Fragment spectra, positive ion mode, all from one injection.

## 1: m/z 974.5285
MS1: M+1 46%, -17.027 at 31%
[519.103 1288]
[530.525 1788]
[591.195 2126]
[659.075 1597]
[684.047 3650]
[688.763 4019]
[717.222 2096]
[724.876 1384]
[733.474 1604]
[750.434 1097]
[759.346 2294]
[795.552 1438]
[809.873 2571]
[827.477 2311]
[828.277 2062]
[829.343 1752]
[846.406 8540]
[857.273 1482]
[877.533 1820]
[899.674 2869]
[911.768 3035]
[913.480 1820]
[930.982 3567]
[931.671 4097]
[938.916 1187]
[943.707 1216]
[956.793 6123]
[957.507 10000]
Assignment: Ion formula probably C48H80NO19+. This scan alone may not settle the call. Much of the strong signal is not assigned to this ion. It comes off at 3396 s. Collision energy 35.

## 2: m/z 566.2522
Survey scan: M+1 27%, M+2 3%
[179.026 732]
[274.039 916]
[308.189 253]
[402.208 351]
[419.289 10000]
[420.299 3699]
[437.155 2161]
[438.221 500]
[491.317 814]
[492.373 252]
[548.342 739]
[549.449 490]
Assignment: Formula candidates: C27H40N3O8S+ (71% of fragment height). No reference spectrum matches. It comes off at 3552 s. Collision energy 35.

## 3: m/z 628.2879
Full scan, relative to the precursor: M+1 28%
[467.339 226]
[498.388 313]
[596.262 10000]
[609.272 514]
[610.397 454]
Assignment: Losses from the precursor: CH4O to 596.262. Formula candidates: C30H47NO11P+ (64% of fragment height). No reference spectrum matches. It comes off at 3579 s. Collision energy 35.

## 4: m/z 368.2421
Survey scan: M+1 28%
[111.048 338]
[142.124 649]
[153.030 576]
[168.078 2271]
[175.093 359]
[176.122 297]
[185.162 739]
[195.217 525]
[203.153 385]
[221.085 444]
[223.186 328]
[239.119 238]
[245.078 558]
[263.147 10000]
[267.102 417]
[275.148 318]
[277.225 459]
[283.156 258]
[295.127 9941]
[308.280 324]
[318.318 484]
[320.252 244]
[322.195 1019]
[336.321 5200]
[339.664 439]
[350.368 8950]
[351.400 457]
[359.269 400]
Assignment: Ion formula probably C20H34NO5+. This scan alone may not settle the call. Much of the strong signal is not assigned to this ion. It comes off at 3532 s. Collision energy 35.

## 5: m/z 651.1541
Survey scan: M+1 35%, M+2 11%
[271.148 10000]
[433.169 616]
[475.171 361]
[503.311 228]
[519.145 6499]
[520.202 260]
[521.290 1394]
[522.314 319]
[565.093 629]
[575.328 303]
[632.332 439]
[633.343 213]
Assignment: Composition C29H31O17+; not identified further. This scan alone may not settle the call. Confidence 0.98. It comes off at 3566 s. Collision energy 35.
Annotated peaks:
  271.148 C21H19+

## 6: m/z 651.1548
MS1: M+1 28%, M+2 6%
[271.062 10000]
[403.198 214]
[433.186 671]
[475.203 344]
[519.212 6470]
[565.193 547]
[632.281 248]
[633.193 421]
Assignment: Composition C29H31O17+; not identified further. This scan alone may not settle the call. It comes off at 3435 s. Collision energy 35.

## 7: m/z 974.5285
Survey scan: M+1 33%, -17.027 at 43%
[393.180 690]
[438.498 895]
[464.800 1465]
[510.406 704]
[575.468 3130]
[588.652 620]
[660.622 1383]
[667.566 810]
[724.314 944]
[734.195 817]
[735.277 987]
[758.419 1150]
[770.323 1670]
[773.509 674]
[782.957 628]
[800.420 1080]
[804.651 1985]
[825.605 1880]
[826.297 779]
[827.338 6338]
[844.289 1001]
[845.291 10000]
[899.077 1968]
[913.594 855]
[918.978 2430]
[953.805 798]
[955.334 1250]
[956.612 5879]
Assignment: Ion formula probably C48H80NO19+. This scan alone may not settle the call. Much of the strong signal is not assigned to this ion. It comes off at 3397 s. Collision energy 35.

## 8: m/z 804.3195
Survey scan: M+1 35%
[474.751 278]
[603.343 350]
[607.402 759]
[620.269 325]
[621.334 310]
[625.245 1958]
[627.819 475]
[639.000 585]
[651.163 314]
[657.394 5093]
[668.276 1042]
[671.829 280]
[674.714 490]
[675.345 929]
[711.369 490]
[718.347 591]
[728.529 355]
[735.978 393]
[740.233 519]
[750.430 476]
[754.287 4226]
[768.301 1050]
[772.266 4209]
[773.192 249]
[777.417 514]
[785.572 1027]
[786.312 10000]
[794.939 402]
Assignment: Losses from the precursor: H2O to 786.312, 2 H2O to 768.301. No confident formula. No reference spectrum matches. It comes off at 3425 s. Collision energy 35.

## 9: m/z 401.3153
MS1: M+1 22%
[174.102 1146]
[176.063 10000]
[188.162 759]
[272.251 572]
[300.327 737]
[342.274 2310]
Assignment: Low-mass fragments fit 174.102 C10H12N3+. Formula candidates: C25H41N2O2+ (42% of fragment height). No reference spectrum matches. It comes off at 3602 s. Collision energy 35.

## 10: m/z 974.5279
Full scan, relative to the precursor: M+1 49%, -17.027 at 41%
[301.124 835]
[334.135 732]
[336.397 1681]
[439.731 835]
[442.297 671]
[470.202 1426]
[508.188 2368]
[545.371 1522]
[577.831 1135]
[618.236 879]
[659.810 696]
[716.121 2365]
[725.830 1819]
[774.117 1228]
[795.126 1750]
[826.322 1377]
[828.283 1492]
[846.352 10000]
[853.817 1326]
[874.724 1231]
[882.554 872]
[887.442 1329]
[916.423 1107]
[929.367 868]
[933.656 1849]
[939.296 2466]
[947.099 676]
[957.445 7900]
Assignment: Ion formula probably C48H80NO19+. This scan alone may not settle the call. Much of the strong signal is not assigned to this ion. It comes off at 3402 s. Collision energy 35.

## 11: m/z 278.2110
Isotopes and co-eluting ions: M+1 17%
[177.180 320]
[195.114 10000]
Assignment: Ion formula probably C17H28NO2+. Much of the strong signal is not assigned to this ion. It comes off at 3624 s. Collision energy 35.

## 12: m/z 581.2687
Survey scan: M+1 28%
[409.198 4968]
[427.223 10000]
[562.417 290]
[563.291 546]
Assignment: Formula candidates: C24H47NaO12P+ (73% of fragment height). If right, neutral C24H47O12P, [M+Na]+. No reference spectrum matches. It comes off at 3449 s. Collision energy 35.

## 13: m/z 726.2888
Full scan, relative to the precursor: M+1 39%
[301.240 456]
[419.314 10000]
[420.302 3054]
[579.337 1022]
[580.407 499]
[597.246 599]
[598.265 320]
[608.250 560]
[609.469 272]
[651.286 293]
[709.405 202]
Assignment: Formula candidates: C39H45NNaO11+ (73% of fragment height). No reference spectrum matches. It comes off at 3430 s. Collision energy 35.

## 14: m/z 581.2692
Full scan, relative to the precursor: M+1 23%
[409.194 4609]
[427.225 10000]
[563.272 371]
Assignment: No confident formula. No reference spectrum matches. It comes off at 3453 s. Collision energy 35.

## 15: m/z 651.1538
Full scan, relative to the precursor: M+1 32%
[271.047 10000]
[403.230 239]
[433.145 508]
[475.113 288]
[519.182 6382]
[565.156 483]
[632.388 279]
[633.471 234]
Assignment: Composition C29H31O17+; not identified further. This scan alone may not settle the call. It comes off at 3437 s. Collision energy 35.

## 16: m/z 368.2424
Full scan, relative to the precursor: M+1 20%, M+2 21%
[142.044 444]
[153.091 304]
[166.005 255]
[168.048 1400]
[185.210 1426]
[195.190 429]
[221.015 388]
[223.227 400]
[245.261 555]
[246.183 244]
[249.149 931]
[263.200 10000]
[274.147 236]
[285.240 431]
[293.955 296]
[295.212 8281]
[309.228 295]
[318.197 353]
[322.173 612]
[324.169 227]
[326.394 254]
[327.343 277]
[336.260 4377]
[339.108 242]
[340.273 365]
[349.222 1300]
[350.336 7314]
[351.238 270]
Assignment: Ion formula probably C20H34NO5+. It comes off at 3533 s. Collision energy 35.

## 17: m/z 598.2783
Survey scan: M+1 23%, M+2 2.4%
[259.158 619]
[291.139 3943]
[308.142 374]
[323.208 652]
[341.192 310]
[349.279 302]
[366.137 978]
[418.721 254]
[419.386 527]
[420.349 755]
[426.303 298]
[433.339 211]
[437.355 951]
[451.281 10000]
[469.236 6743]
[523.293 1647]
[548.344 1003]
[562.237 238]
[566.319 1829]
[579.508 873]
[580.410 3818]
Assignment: Losses from the precursor: C5H7NO3 to 469.236. Formula candidates: C24H50NNaO10PS+ (65% of fragment height). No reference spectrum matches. It comes off at 3472 s. Collision energy 35.

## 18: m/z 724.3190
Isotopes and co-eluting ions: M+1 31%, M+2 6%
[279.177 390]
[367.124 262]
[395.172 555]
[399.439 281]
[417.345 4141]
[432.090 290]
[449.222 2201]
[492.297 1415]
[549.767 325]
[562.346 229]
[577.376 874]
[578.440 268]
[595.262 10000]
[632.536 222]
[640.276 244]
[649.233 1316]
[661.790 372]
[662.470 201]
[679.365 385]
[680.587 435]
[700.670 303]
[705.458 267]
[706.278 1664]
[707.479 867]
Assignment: Formula candidates: C39H52NO8P2+ (61% of fragment height). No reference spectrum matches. It comes off at 3424 s. Collision energy 35.

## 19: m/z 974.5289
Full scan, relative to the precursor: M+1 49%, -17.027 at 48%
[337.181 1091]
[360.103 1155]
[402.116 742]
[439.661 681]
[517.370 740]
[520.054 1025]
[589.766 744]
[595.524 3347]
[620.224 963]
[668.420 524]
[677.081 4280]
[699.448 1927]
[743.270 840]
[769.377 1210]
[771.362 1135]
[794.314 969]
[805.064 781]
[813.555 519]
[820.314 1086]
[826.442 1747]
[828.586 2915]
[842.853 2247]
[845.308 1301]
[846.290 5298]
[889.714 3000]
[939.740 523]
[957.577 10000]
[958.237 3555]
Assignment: Ion formula probably C48H80NO19+. This scan alone may not settle the call. Much of the strong signal is not assigned to this ion. It comes off at 3399 s. Collision energy 35.

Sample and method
Listed for the study as a whole: Petroselinum crispum, blank sample
Instrument: LTQ-FT (Thermo Fisher Scientific)
Sample metadata: tissue: root; cultivar: Paramount; treatment: cultivation shelf grown; organism: Petroselinum crispum
Study: LC-MS analysis of parsley
Repository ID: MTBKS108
